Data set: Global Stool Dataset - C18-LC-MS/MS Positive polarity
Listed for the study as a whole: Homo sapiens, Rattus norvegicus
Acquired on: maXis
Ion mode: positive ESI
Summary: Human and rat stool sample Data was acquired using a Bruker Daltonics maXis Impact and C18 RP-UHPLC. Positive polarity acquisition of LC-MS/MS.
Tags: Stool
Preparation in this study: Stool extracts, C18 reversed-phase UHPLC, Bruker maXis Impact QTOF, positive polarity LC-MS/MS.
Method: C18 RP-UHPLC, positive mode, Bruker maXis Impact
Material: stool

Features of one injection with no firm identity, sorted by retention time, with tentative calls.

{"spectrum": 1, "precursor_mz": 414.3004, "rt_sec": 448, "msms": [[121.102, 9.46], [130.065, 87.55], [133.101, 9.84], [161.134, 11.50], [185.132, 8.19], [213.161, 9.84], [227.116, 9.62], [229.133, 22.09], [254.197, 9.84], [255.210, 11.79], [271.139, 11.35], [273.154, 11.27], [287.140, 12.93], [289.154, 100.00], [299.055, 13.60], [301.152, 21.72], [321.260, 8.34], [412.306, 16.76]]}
Tentative composition C26H40NO3+.

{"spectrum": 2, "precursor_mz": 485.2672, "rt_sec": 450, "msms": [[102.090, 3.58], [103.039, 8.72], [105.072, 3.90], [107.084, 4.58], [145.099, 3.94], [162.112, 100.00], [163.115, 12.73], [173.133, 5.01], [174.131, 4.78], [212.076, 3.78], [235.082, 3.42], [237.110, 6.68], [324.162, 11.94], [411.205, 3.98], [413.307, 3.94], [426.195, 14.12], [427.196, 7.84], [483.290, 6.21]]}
Precursor loses C3H9N to 426.195. Small ions: 173.133 C13H17+, 162.112 C7H16NO3+, 103.039 C4H7O3+.

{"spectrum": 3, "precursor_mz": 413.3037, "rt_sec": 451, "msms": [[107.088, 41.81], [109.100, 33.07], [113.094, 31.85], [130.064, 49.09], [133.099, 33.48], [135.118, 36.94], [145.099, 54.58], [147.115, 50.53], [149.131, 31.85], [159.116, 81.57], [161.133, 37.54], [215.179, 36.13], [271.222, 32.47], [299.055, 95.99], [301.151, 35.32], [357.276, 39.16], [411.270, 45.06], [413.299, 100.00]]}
Small ions: 159.116 C12H15+, 130.064 C9H8N+, 109.100 C8H13+. Possible markers: 130.064 (indole methylene).

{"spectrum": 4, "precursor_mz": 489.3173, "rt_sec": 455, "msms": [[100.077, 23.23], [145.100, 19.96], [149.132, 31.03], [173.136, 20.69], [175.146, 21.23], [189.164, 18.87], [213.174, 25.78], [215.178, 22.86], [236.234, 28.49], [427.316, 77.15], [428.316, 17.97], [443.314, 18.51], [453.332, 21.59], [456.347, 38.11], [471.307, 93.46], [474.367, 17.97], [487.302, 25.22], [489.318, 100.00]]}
Precursor loses H2O to 471.307. Fragment formulas: 471.307 C27H44NaO5+, 427.316 C26H44NaO3+. Tentative composition C27H46NaO6+.

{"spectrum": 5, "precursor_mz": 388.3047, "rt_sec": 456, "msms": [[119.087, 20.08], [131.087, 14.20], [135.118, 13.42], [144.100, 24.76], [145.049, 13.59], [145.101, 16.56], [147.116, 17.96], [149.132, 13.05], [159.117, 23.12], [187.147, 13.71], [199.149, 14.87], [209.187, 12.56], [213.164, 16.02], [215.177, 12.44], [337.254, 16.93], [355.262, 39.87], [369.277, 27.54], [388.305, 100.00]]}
Small ions: 159.117 C12H15+, 147.116 C11H15+, 145.101 C11H13+.

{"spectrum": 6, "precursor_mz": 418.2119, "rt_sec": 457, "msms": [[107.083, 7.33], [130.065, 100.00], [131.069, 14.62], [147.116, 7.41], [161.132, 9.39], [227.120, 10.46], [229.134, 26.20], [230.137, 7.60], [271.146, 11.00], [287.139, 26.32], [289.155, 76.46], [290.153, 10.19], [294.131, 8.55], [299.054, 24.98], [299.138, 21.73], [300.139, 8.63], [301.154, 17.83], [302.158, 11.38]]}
C25H28N3O3+; most likely C25H27N3O3 as [M+H]+. No structure assigned. Estimated probability 0.81.

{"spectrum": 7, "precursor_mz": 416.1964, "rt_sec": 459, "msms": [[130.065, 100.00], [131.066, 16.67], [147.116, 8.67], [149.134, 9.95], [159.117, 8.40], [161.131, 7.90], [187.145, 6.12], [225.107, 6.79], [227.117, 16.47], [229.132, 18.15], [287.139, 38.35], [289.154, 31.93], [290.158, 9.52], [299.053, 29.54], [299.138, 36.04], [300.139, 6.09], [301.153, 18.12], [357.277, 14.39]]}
Fragment formulas: 287.139 C16H19N2O3+, 130.065 C9H8N+. Tentative composition C25H26N3O3+. Estimated probability 0.54.
Ranked candidates for C25H25N3O3 [M+H]+: Aszonalenin A, C=CC(C)(C)C12CC3C(O)=Nc4ccccc4C(=O)N3C1N(C(C)=O)c1ccccc12: 0.15 | none of these: 0.85

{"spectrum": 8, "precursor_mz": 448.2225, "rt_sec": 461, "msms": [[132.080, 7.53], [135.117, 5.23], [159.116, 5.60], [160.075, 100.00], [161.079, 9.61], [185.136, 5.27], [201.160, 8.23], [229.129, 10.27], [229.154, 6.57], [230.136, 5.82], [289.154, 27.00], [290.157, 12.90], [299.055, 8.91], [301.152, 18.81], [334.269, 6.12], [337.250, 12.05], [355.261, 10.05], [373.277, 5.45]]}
Fragment formulas: 289.154 C16H21N2O3+, 160.075 C10H10NO+. Tentative composition C26H30N3O4+. Estimated probability 0.67.

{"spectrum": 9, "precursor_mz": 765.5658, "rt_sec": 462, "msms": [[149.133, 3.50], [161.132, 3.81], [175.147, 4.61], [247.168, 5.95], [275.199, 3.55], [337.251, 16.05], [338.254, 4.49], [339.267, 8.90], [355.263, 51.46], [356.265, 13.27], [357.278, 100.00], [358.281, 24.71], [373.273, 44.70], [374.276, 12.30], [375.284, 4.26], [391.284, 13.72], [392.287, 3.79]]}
Peaks explained: 373.273 C24H37O3+, 357.278 C24H37O2+, 355.263 C24H35O2+. Tentative composition C48H77O7+. Estimated probability 0.76.

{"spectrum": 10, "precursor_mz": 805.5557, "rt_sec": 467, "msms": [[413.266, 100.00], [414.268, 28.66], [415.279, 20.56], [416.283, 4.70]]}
C48H78NaO8+; most likely C48H78O8 as [M+Na]+. No structure assigned. Another ion of the same compound would help confirm this. Estimated probability 0.74.

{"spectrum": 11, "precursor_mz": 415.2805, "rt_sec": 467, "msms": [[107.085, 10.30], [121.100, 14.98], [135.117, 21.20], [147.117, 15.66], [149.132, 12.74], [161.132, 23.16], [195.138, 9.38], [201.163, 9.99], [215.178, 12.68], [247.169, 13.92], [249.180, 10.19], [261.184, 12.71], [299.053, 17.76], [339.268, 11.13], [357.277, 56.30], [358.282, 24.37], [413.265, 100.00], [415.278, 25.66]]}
Assigned ions: 247.169 C16H23O2+, 161.132 C12H17+, 149.132 C11H17+, 147.117 C11H15+, 135.117 C10H15+, 121.100 C9H13+. Composition C24H40NaO4+; not identified further. Class: Steroids and steroid derivatives. Estimated probability 1.00.

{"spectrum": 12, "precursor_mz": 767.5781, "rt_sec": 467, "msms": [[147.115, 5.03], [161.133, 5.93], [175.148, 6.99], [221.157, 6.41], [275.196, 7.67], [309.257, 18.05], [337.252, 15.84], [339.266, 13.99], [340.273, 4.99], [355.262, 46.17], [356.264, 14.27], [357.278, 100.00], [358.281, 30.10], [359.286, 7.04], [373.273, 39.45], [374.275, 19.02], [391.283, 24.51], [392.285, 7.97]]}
Fragment formulas: 357.278 C24H37O2+, 355.262 C24H35O2+. Tentatively CC(CCC(=O)OC1CCC2(C)C(C1)CC(O)C1C2CCC2(C)C(C(C)CCC(=O)O)CCC12)C1CCC2C3C(O)CC4CC(O)CCC4(C)C3CCC12C or a related isomer (C48H78O7, [M+H]+). Class: Steroids and steroid derivatives. Estimated probability 0.52.
Ranked candidates for C48H78O7 [M+H]+: CC(CCC(=O)OC1CCC2(C)C(CCC3C2CC(O)C2(C)C(C(C)CCC(=O)O)CCC32)C1)C1CCC2C3CCC4CC(O)CCC4(C)C3CC(O)C12C: 0.10 | CC(CCC(=O)OC1CCC2(C)C(C1)CC(O)C1C2CCC2(C)C(C(C)CCC(=O)O)CCC12)C1CCC2C3C(O)CC4CC(O)CCC4(C)C3CCC12C: 0.10 | CC(CCC(=O)O)C1CCC2C3C(O)CC4CC(OC(=O)CCC(C)C5CCC6C7CCC8CC(O)CCC8(C)C7CC(O)C56C)CCC4(C)C3CCC12C: 0.04 | CC(CCC(=O)OC1CCC2(C)C(CCC3C2CC(O)C2(C)C(C(C)CCC(=O)O)CCC32)C1)C1CCC2C3C(O)CC4CC(O)CCC4(C)C3CCC12C: 0.03 | none of these: 0.73

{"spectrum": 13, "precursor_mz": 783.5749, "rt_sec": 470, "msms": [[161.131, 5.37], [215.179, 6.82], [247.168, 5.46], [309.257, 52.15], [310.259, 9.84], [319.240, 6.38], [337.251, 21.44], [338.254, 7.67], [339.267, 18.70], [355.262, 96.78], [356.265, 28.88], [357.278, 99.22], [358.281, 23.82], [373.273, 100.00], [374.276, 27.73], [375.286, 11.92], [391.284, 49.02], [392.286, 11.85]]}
Fragment formulas: 373.273 C24H37O3+, 357.278 C24H37O2+, 355.262 C24H35O2+, 309.257 C23H33+. Tentative composition C48H79O8+. Estimated probability 0.59.
Ranked candidates for C48H78O8 [M+H]+: CC(CCC(=O)OC1CCC2(C)C(C1)CC(O)C1C2CC(O)C2(C)C(C(C)CCC(=O)O)CCC12)C1CCC2C3CCC4CC(O)CCC4(C)C3CC(O)C12C: 0.29 | CC(CCC(=O)O)C1CCC2C3C(O)CC4CC(OC(=O)CCC(C)C5CCC6C7C(O)CC8CC(O)CCC8(C)C7CC(O)C56C)CCC4(C)C3CCC12C: 0.14 | CC(CCC(=O)OC1CCC2(C)C(C1)CC(O)C1C2CC(O)C2(C)C(C(C)CCC(=O)O)CCC12)C1CCC2C3C(O)CC4CC(O)CCC4(C)C3CCC12C: 0.04 | none of these: 0.53

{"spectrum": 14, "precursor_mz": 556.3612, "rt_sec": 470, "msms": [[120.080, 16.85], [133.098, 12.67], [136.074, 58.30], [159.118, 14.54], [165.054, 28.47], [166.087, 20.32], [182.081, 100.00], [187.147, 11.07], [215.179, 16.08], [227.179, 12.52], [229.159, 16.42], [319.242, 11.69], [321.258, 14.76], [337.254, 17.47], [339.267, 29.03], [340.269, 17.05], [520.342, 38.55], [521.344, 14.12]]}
Fragment formulas: 520.342 C33H46NO4+, 339.267 C24H35O+, 337.254 C24H33O+, 182.081 C9H12NO3+, 165.054 C9H9O3+, 120.080 C8H10N+. [M+H]+ of C33H49NO6; probably Tyr-DCA, CC(CCC(=O)NC(Cc1ccc(O)cc1)C(=O)O)C1CCC2C3CCC4CC(O)CCC4(C)C3CC(O)C12C or a near isomer. Class: Steroids and steroid derivatives. Estimated probability 0.89.
Ranked candidates for C33H49NO6 [M+H]+: Tyr-DCA, CC(CCC(=O)NC(Cc1ccc(O)cc1)C(=O)O)C1CCC2C3CCC4CC(O)CCC4(C)C3CC(O)C12C: 0.34 | Tyr-CDCA, CC(CCC(=O)NC(Cc1ccc(O)cc1)C(=O)O)C1CCC2C3C(O)CC4CC(O)CCC4(C)C3CCC12C: 0.05 | none of these: 0.61

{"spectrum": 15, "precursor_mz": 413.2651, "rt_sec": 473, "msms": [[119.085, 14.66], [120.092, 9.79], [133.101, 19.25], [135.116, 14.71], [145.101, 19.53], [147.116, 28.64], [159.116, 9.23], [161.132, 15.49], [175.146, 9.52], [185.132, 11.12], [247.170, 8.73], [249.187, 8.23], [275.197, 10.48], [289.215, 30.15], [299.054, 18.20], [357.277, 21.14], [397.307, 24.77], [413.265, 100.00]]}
Fragments: 289.215 C19H29O2+, 147.116 C11H15+. [M+Na]+ of C24H38O4; probably CC(CCC(=O)O)C1CCC2C3CC(=O)C4CC(O)CCC4(C)C3CCC12C or a near isomer. Estimated probability 0.83.
Ranked candidates for C24H38O4 [M+Na]+: Apocholic acid, CC(CCC(=O)O)C1CCC2=C3CCC4CC(O)CCC4(C)C3CC(O)C21C: 0.30 | CC(CCC(=O)O)C1CCC2C3CC(=O)C4CC(O)CCC4(C)C3CCC12C: 0.11 | 7beta-Hydroxy-12-oxo-5beta-cholan-24-oic Acid, CC(CCC(=O)O)C1CCC2C3C(O)CC4CCCCC4(C)C3CC(=O)C12C: 0.03 | none of these: 0.56

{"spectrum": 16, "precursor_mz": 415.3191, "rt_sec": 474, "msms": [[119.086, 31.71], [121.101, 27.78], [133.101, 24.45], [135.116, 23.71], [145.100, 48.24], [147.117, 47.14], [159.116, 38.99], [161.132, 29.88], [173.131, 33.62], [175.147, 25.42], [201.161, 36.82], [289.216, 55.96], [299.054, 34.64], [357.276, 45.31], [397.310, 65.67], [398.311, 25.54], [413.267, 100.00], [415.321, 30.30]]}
Peaks explained: 397.310 C27H41O2+, 289.216 C19H29O2+, 159.116 C12H15+, 147.117 C11H15+. Composition C27H43O3+; not identified further. Class: Steroids and steroid derivatives. Estimated probability 1.00.

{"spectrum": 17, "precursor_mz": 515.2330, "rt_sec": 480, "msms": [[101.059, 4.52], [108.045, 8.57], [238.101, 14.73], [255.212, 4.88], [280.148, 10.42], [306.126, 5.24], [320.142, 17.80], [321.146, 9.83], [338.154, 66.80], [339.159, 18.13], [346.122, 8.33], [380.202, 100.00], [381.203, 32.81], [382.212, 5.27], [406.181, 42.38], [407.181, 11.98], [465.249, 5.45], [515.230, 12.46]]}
Fragment formulas: 346.122 C22H17FNO2+, 321.146 C21H21O3+, 280.148 C19H19FN+, 238.101 C16H13FN+. C31H32FN2O4+; most likely C31H31FN2O4 as [M+H]+. No structure assigned. Estimated probability 0.83.
Ranked candidates for C31H31FN2O4 [M+H]+: CC(C)c1c(C(=O)Nc2ccc(O)cc2)c(-c2ccccc2)c(-c2ccc(F)cc2)n1CCCCC(=O)O (in silico): 0.16 | none of these: 0.84

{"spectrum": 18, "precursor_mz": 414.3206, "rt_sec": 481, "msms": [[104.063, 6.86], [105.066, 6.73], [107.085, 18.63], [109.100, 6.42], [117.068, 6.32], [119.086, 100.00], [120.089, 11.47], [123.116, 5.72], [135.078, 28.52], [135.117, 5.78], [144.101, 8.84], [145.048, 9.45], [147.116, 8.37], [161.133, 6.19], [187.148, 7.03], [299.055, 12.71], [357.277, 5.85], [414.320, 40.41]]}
Peaks explained: 145.048 C6H9O4+, 144.101 C7H14NO2+, 119.086 C9H11+, 107.085 C8H11+. Tentative composition C23H44NO5+. Estimated probability 0.80.

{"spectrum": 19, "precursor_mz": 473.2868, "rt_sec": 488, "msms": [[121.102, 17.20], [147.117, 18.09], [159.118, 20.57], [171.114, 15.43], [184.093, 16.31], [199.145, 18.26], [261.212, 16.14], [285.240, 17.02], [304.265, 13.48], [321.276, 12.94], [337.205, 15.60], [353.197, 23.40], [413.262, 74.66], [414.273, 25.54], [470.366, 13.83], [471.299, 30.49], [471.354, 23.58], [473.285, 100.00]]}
Peaks explained: 353.197 C19H29O6+, 147.117 C11H15+. Tentative composition C26H42NaO6+.

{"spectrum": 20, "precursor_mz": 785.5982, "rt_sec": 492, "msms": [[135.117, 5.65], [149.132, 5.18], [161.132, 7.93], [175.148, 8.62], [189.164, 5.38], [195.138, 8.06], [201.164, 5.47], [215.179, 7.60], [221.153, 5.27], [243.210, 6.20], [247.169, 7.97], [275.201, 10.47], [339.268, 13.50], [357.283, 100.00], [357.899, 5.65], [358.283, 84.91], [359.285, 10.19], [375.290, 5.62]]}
Small ions: 161.132 C12H17+, 149.132 C11H17+, 135.117 C10H15+.

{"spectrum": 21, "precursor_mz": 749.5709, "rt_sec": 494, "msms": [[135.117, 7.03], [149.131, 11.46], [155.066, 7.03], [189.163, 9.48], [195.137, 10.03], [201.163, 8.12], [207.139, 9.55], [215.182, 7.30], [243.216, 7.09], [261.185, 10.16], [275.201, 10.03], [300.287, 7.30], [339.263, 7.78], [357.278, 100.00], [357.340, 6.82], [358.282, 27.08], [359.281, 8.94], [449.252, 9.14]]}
Tentative composition C48H77O6+. This scan alone may not settle the call. Estimated probability 0.78.

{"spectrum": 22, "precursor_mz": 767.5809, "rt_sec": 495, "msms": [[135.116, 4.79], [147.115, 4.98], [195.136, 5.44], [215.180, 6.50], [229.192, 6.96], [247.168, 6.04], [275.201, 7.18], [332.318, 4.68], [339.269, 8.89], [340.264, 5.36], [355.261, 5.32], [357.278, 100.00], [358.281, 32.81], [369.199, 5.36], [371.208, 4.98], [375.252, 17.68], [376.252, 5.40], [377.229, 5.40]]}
Composition C48H79O7+; not identified further. Class: Steroids and steroid derivatives. This scan alone may not settle the call. Estimated probability 0.93.

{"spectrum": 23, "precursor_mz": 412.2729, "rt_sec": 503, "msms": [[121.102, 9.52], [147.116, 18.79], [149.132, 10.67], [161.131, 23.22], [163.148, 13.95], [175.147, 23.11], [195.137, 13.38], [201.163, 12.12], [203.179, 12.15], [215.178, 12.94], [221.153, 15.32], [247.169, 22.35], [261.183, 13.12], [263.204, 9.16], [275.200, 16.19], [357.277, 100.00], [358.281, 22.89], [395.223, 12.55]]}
Small ions: 163.148 C12H19+, 149.132 C11H17+, 147.116 C11H15+.

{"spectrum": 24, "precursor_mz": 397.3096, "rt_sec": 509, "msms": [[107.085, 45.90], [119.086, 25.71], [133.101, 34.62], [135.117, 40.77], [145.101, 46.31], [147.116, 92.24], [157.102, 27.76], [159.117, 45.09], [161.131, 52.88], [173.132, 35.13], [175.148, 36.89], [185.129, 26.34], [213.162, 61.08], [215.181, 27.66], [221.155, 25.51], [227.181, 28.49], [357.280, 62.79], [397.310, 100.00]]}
Fragments: 213.162 C16H21+, 161.131 C12H17+, 159.117 C12H15+, 147.116 C11H15+, 145.101 C11H13+, 107.085 C8H11+. C27H41O2+; most likely C27H44O4 as [M+H-2H2O]+. No structure assigned. Class: Steroids and steroid derivatives. Estimated probability 0.75.
Ranked candidates for C27H44O4 [M+H-2H2O]+: C=CCOC(=O)CCC(C)C1CCC2C3CCC4CC(O)CCC4(C)C3CC(O)C12C: 0.30 | C=CCC1C(O)C2C3CCC(C(C)CCC(=O)O)C3(C)CCC2C2(C)CCC(O)CC12: 0.07 | Isolithocholic acid, acetate-methyl ester, COC(=O)CCC(C)C1CCC2C3CCC4CC(OC(C)=O)CCC4(C)C3CCC12C: 0.03 | none of these: 0.60

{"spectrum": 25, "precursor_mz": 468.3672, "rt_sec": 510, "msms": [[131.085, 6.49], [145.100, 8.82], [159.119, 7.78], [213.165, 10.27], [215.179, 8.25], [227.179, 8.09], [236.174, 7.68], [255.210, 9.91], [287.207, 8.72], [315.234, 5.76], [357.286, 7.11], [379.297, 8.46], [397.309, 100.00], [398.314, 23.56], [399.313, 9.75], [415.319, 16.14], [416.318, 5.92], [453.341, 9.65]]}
Peaks explained: 415.319 C27H43O3+, 397.309 C27H41O2+, 255.210 C19H27+. [M+NH4]+ of C27H46O5, probably trihydroxycholestanoic acid, CC(CCCC(C)C1CCC2C3C(O)CC4CC(O)CCC4(C)C3CC(O)C12C)C(=O)O. Class: Steroids and steroid derivatives. Estimated probability 0.72.
Ranked candidates for C27H46O5 [M+NH4]+: trihydroxycholestanoic acid, CC(CCCC(C)C1CCC2C3C(O)CC4CC(O)CCC4(C)C3CC(O)C12C)C(=O)O: 0.72 | CC(CCCC(C)C1CC(O)C2C3C(O)CC4CC(O)CCC4(C)C3CCC12C)C(=O)O: 0.03 | none of these: 0.25
